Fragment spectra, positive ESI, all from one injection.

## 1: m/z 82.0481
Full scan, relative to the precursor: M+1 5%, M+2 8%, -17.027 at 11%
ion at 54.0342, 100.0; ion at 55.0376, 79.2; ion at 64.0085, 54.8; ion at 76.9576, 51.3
Composition C4H5N2+; not identified further. The selected precursor is its M+1 isotope peak. RT = 20.7 min CE 53.

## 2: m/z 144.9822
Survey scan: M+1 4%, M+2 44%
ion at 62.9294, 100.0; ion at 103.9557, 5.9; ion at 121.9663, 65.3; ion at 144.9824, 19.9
Reads as inorganic or metal-containing ion. (p = 0.80). RT = 20.9 min CE 53.

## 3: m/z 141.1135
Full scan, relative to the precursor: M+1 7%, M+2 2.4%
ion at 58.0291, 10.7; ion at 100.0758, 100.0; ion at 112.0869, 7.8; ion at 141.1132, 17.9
Composition C6H13N4+; not identified further. RT = 20.9 min CE 53.

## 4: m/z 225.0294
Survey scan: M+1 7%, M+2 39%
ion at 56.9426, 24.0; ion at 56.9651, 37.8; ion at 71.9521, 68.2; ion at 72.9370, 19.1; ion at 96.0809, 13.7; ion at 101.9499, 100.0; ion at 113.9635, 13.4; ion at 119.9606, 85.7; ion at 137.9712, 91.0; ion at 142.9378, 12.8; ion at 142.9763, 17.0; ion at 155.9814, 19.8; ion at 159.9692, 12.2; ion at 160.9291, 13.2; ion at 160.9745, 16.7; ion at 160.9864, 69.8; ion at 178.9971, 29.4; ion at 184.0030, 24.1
Reads as inorganic or metal-containing ion. (p = 0.80). RT = 20.7 min CE 53.

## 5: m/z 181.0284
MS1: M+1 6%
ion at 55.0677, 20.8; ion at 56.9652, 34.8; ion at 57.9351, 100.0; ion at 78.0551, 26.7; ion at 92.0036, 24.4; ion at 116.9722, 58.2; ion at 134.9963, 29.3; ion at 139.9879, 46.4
Reads as inorganic or metal-containing ion. (p = 0.80). RT = 20.7 min CE 53.

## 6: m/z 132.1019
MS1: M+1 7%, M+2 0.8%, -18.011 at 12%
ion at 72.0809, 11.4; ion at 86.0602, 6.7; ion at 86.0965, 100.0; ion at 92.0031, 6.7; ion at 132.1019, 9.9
C6H14NO2+; most likely C6H13NO2 as [M+H]+. No structure assigned. Likely class: Carboxylic acids and derivatives. (p = 0.87). RT = 20.8 min CE 53.
Ranked candidates for C6H13NO2 [M+H]+: 0.10 Leucine, CC(C)CC(N)C(=O)O; 0.90 other

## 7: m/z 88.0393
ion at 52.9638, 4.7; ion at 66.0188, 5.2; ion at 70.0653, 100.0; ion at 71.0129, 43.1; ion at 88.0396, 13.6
Composition C3H6NO2+; not identified further. The spectrum may be mixed. RT = 20.8 min CE 53.

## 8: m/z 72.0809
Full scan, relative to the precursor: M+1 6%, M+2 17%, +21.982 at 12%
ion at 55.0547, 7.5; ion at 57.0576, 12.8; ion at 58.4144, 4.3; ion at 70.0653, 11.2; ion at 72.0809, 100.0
C4H10N+; most likely C4H9N as [M+H]+. No structure assigned. (p = 0.88). RT = 20.9 min CE 53.
Ranked candidates for C4H9N [M+H]+: 0.20 Pyrrolidine, C1CCNC1; 0.04 N-methylprop-2-en-1-amine, C=CCNC; 0.76 other

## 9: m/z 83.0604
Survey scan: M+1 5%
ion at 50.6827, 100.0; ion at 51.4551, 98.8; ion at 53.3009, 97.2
Composition C4H7N2+; not identified further. A better scan would help confirm this. Some main peaks are unassigned, so the spectrum may be mixed. RT = 20.8 min CE 53.

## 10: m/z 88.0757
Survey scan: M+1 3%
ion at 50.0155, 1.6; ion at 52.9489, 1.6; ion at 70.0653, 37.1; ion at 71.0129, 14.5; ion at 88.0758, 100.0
C4H10NO+; most likely C4H9NO as [M+H]+. No structure assigned. (p = 0.78). RT = 20.7 min CE 53.
Ranked candidates for C4H9NO [M+H]+: 0.26 2-(1-Aziridinyl)ethanol, OCCN1CC1; 0.03 1-(methylamino)prop-2-en-1-ol, C=CC(O)NC; 0.03 (1-methylaziridin-2-yl)methanol, CN1CC1CO; 0.68 other

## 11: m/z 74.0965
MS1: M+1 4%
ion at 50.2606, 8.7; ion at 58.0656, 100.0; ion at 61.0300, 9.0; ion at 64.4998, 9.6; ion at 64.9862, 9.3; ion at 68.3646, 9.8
Composition C4H12N+; not identified further. (p = 1.00). RT = 20.7 min CE 53.
Ranked candidates for C4H11N [M+H]+: 0.33 Sec-Butylamine, CCC(C)N; 0.14 Diethylamine, CCNCC; 0.13 N-Butylamine, CCCCN; 0.07 N-methylpropylamine, CCCNC; 0.05 N,N-Dimethylethylamine, CCN(C)C; 0.28 other

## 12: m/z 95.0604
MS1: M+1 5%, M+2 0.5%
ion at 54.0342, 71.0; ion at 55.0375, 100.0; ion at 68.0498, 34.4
Fragments: 68.0498 C4H6N+, 54.0342 C3H4N+. Composition C5H7N2+; not identified further. (p = 1.00). RT = 20.7 min CE 53.

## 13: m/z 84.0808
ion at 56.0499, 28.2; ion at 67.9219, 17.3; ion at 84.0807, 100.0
Composition C5H10N+; not identified further. A better scan would help confirm this. (p = 0.98) The spectrum may be mixed. RT = 20.8 min CE 53.
Ranked candidates for C5H9N [M+H]+: 0.23 Pentanenitrile, CCCCC#N; 0.03 2-Methylbutyronitrile, CCC(C)C#N; 0.74 other

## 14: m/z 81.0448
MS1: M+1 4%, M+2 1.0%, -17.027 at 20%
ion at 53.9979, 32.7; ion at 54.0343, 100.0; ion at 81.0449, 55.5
Best ion formula, uncertain: C4H5N2+. (p = 0.68). RT = 20.8 min CE 53.
Ranked candidates for C4H4N2 [M+H]+: 0.37 Pyrimidine, c1cncnc1; 0.06 Pyrazine, c1cnccn1; 0.57 other

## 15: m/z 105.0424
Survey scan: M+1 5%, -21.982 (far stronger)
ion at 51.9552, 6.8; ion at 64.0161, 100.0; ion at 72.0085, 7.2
Best ion formula, uncertain: C4H6N2Na+. (p = 0.52). RT = 20.8 min CE 53.

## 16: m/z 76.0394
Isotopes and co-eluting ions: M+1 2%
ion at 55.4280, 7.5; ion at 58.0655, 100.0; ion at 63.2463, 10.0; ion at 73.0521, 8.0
Composition C2H6NO2+; not identified further. A better scan would help confirm this. Some main peaks are unassigned, so the spectrum may be mixed. RT = 20.8 min CE 53.

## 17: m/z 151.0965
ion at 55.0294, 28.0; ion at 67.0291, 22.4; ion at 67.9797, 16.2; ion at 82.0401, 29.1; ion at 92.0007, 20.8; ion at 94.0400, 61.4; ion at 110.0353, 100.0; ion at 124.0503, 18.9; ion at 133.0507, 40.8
C6H15O4+; most likely C6H14O4 as [M+H]+. No structure assigned. The spectrum may be mixed. RT = 20.9 min CE 53.

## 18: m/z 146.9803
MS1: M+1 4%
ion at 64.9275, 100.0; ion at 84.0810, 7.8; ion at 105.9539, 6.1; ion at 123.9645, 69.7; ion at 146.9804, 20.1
Reads as inorganic or metal-containing ion. (p = 0.80). RT = 20.7 min CE 53.

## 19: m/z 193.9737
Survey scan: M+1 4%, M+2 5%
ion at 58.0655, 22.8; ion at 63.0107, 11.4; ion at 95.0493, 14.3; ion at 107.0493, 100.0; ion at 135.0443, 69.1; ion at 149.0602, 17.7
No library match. No confident formula. RT = 20.8 min CE 53.

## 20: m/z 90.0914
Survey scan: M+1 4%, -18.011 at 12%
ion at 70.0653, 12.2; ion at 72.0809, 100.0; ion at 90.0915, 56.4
Likely Dimethylethanolamine, CN(C)CCO (C4H11NO, [M+H]+). (p = 0.77). RT = 20.9 min CE 53.
Ranked candidates for C4H11NO [M+H]+: 0.77 Dimethylethanolamine, CN(C)CCO; 0.23 other

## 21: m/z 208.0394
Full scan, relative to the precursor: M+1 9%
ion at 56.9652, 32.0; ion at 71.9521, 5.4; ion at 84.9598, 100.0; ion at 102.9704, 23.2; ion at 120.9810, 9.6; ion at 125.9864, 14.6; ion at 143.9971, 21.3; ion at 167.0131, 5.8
Reads as inorganic or metal-containing ion. (p = 0.80). RT = 20.8 min CE 53.

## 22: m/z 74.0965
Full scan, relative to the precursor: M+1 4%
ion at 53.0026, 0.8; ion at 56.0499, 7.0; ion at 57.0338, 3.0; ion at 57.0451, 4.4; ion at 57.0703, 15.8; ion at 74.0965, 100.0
Composition C4H12N+; not identified further. (p = 1.00). RT = 20.8 min CE 53.

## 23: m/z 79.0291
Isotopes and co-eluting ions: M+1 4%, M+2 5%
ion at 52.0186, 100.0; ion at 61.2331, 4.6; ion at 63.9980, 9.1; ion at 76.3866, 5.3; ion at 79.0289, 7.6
C4H3N2+; most likely C4H2N2 as [M+H]+. No structure assigned. (p = 0.93). RT = 20.7 min CE 53.
Ranked candidates for C4H2N2 [M+H]+: 0.37 fumaronitrile, N#CC=CC#N; 0.63 other

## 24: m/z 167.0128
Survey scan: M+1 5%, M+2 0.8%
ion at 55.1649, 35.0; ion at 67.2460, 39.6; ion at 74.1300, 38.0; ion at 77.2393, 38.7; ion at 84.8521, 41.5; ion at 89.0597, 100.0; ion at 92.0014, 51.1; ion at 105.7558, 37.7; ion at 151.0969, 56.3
Reads as inorganic or metal-containing ion. A better scan would help confirm this. (p = 0.78). RT = 20.6 min CE 53.

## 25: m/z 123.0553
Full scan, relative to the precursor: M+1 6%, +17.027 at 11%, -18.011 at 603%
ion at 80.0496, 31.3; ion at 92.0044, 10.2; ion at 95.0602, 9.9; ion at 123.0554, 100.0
Fragments: 95.0602 C5H7N2+, 80.0496 C5H6N+. C6H7N2O+; most likely C6H6N2O as [M+H]+. No structure assigned. (p = 0.77). RT = 20.8 min CE 53.
Ranked candidates for C6H6N2O [M+H]+: 0.34 Isonicotinamide, NC(=O)c1ccncc1; 0.06 Nicotinamide, NC(=O)c1cccnc1; 0.60 other

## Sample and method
MS platform: Thermo Q Exactive Orbitrap
Sample: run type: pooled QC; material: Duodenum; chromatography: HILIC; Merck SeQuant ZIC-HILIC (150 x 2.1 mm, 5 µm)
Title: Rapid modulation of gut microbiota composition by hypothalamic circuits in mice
